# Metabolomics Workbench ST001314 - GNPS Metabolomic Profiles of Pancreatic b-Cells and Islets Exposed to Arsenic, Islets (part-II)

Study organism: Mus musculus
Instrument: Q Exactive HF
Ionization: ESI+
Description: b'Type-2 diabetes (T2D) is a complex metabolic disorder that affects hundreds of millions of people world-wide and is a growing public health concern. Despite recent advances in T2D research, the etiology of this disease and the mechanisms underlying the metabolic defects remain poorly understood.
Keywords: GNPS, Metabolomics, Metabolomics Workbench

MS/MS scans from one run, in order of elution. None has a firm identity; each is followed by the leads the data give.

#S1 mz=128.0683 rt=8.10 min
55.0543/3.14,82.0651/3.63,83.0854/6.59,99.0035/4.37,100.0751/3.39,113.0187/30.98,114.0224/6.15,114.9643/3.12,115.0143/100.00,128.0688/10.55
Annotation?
Composition C4H11NNaO2+; not identified further. Another ion of the same compound would help confirm this. Some main peaks are unassigned, so the spectrum may be mixed.

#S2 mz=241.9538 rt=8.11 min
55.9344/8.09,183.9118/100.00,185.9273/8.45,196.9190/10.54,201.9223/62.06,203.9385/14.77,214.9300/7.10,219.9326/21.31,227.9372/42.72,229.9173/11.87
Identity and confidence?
Reads as inorganic or metal-containing ion. Confidence 0.80.

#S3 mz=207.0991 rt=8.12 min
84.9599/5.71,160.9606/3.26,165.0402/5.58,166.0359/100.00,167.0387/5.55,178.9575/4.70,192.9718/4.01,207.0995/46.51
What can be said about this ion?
Composition C10H16NaO3+; not identified further. Another ion of the same compound would help confirm this.
